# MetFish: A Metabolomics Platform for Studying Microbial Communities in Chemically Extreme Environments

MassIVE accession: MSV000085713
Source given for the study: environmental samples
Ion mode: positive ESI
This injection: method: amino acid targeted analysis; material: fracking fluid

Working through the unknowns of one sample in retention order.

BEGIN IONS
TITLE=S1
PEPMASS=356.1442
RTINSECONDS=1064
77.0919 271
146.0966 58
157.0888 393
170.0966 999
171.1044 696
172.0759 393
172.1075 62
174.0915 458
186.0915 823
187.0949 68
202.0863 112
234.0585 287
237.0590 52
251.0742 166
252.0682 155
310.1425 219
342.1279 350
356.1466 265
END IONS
Likely calcium adduct ion: CaC15H28N2O3S+.

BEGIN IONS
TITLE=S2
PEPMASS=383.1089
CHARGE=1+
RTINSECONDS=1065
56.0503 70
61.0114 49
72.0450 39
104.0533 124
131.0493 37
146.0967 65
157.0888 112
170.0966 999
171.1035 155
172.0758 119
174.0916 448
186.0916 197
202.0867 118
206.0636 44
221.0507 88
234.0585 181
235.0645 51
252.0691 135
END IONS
Tentatively CSCCC(NS(=O)(=O)c1cccc2c(N(C)C)cccc12)C(=O)O (C17H22N2O4S2, [M+H]+).
Peaks: m/z 252.0691 C12H14NO3S+; m/z 234.0585 C12H12NO2S+; m/z 206.0636 C11H12NOS+; m/z 202.0867 C12H12NO2+; m/z 186.0916 C12H12NO+; m/z 174.0916 C11H12NO+; m/z 172.0758 C11H10NO+; m/z 157.0888 C11H11N+•; m/z 146.0967 C10H12N+; m/z 104.0533 C4H10NS+; m/z 61.0114 C2H5S+; m/z 56.0503 C3H6N+
Structure candidates for C17H22N2O4S2 [M+H]+, most likely first: CSCCC(NS(=O)(=O)c1cccc2c(N(C)C)cccc12)C(=O)O: 0.59; other: 0.41

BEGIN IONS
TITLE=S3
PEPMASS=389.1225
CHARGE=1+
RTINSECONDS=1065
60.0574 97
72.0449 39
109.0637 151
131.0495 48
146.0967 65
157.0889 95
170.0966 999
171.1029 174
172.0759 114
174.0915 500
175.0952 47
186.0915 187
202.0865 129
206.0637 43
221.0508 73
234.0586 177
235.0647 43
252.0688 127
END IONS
Low-mass fragments fit 172.0759 C11H10NO+, 146.0967 C10H12N+.

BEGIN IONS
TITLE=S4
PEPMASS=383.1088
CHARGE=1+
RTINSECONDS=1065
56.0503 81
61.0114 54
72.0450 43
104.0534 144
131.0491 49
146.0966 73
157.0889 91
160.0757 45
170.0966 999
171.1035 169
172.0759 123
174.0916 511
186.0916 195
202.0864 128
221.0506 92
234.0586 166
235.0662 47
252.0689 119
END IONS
Tentatively CSCCC(NS(=O)(=O)c1cccc2c(N(C)C)cccc12)C(=O)O (C17H22N2O4S2, [M+H]+).
Peaks: m/z 234.0586 C12H12NO2S+; m/z 202.0864 C12H12NO2+; m/z 186.0916 C12H12NO+; m/z 174.0916 C11H12NO+; m/z 172.0759 C11H10NO+; m/z 160.0757 C10H10NO+; m/z 146.0966 C10H12N+; m/z 131.0491 C9H7O+; m/z 104.0534 C4H10NS+; m/z 72.0450 C3H6NO+; m/z 61.0114 C2H5S+; m/z 56.0503 C3H6N+
Structure candidates for C17H22N2O4S2 [M+H]+, most likely first: CSCCC(NS(=O)(=O)c1cccc2c(N(C)C)cccc12)C(=O)O: 0.59; other: 0.41

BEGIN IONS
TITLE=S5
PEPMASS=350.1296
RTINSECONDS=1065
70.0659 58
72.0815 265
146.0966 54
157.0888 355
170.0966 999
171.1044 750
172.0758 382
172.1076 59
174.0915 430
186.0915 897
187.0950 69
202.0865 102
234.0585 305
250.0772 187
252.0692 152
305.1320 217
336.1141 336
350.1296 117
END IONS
Best ion formula, uncertain: C15H20N5O3S+. This ion alone may not settle the call.
Peaks: m/z 350.1296 precursor; m/z 336.1141 C14H18N5O3S+ (loss of CH2); m/z 305.1320 C14H19N5OS+•; m/z 252.0692 C12H14NO3S+ (loss of C3H6N4); m/z 250.0772 C10H12N5OS+; m/z 234.0585 C12H12NO2S+; m/z 202.0865 C12H12NO2+; m/z 186.0915 C12H12NO+; m/z 174.0915 C11H12NO+; m/z 172.0758 C11H10NO+; m/z 157.0888 C11H11N+•; m/z 146.0966 C10H12N+; m/z 72.0815 C4H10N+; m/z 70.0659 C4H8N+

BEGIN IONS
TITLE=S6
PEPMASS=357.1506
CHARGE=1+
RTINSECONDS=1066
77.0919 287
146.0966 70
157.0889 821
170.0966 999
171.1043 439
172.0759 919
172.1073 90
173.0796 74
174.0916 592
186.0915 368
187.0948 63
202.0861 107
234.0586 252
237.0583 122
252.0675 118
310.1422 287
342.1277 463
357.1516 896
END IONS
Low-mass fragments fit 146.0966 C10H12N+.

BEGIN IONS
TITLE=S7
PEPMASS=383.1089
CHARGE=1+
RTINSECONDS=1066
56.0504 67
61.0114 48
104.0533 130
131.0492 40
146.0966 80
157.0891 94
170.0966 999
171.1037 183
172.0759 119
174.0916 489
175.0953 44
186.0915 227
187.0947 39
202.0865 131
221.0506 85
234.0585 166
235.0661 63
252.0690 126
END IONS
Tentatively CSCCC(NS(=O)(=O)c1cccc2c(N(C)C)cccc12)C(=O)O (C17H22N2O4S2, [M+H]+).
Peaks: m/z 252.0690 C12H14NO3S+; m/z 234.0585 C12H12NO2S+; m/z 202.0865 C12H12NO2+; m/z 186.0915 C12H12NO+; m/z 174.0916 C11H12NO+; m/z 172.0759 C11H10NO+; m/z 146.0966 C10H12N+; m/z 104.0533 C4H10NS+; m/z 61.0114 C2H5S+; m/z 56.0504 C3H6N+
Structure candidates for C17H22N2O4S2 [M+H]+, most likely first: CSCCC(NS(=O)(=O)c1cccc2c(N(C)C)cccc12)C(=O)O: 0.59; other: 0.41

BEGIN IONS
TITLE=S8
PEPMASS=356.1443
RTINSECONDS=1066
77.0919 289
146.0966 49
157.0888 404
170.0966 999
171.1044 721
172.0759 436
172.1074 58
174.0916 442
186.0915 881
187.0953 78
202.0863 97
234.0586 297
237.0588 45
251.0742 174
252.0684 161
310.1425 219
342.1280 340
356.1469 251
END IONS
Likely calcium adduct ion: CaC15H28N2O3S+.

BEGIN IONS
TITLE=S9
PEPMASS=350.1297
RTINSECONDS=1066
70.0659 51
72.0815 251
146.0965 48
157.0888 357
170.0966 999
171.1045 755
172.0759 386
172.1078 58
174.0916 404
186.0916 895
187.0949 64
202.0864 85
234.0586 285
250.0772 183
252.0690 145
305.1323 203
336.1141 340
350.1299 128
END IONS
Low-mass fragments fit 72.0815 C4H10N+.

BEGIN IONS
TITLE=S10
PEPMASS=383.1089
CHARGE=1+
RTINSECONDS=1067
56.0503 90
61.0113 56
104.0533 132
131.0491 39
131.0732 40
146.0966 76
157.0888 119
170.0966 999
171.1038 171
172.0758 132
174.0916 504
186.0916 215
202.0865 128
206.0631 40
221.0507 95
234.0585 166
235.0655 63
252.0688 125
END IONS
Tentatively CSCCC(NS(=O)(=O)c1cccc2c(N(C)C)cccc12)C(=O)O (C17H22N2O4S2, [M+H]+).
Peaks: m/z 234.0585 C12H12NO2S+; m/z 202.0865 C12H12NO2+; m/z 186.0916 C12H12NO+; m/z 174.0916 C11H12NO+; m/z 172.0758 C11H10NO+; m/z 157.0888 C11H11N+•; m/z 146.0966 C10H12N+; m/z 104.0533 C4H10NS+; m/z 61.0113 C2H5S+; m/z 56.0503 C3H6N+
Structure candidates for C17H22N2O4S2 [M+H]+, most likely first: CSCCC(NS(=O)(=O)c1cccc2c(N(C)C)cccc12)C(=O)O: 0.59; other: 0.41

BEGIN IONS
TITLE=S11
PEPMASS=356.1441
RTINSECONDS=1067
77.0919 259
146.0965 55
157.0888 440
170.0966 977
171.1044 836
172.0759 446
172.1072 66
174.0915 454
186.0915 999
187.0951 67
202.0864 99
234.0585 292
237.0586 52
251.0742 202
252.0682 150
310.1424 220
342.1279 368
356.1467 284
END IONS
Likely calcium adduct ion: CaC15H28N2O3S+.

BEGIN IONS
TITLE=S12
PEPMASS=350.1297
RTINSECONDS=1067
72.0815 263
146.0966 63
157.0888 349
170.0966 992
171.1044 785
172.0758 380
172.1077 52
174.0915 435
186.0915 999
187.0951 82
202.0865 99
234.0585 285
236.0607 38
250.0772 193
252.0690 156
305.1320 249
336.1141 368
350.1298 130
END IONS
Best ion formula, uncertain: C15H20N5O3S+. This ion alone may not settle the call.
Peaks: m/z 350.1298 precursor; m/z 336.1141 C14H18N5O3S+ (loss of CH2); m/z 305.1320 C14H19N5OS+•; m/z 252.0690 C12H14NO3S+ (loss of C3H6N4); m/z 250.0772 C10H12N5OS+; m/z 234.0585 C12H12NO2S+; m/z 202.0865 C12H12NO2+; m/z 186.0915 C12H12NO+; m/z 174.0915 C11H12NO+; m/z 172.0758 C11H10NO+; m/z 157.0888 C11H11N+•; m/z 146.0966 C10H12N+; m/z 72.0815 C4H10N+

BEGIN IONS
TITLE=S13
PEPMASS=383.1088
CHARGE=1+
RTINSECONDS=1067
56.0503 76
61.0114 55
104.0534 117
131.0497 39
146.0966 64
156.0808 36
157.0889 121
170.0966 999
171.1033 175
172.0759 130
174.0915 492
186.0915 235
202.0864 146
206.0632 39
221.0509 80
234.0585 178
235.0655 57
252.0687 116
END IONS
Tentatively CSCCC(NS(=O)(=O)c1cccc2c(N(C)C)cccc12)C(=O)O (C17H22N2O4S2, [M+H]+).
Peaks: m/z 234.0585 C12H12NO2S+; m/z 202.0864 C12H12NO2+; m/z 186.0915 C12H12NO+; m/z 174.0915 C11H12NO+; m/z 172.0759 C11H10NO+; m/z 157.0889 C11H11N+•; m/z 146.0966 C10H12N+; m/z 104.0534 C4H10NS+; m/z 61.0114 C2H5S+; m/z 56.0503 C3H6N+
Structure candidates for C17H22N2O4S2 [M+H]+, most likely first: CSCCC(NS(=O)(=O)c1cccc2c(N(C)C)cccc12)C(=O)O: 0.59; other: 0.41

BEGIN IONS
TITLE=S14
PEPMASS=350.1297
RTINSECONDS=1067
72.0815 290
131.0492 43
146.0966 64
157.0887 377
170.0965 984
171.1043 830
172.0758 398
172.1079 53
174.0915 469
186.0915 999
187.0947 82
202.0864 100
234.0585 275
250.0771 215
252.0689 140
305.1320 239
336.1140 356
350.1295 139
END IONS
Low-mass fragments fit 146.0966 C10H12N+, 72.0815 C4H10N+.

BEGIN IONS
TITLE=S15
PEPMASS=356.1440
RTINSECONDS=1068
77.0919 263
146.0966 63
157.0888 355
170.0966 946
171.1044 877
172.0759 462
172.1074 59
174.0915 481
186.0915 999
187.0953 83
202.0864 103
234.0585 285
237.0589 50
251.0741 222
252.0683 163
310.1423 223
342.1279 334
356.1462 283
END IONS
Likely calcium adduct ion: CaC15H28N2O3S+.
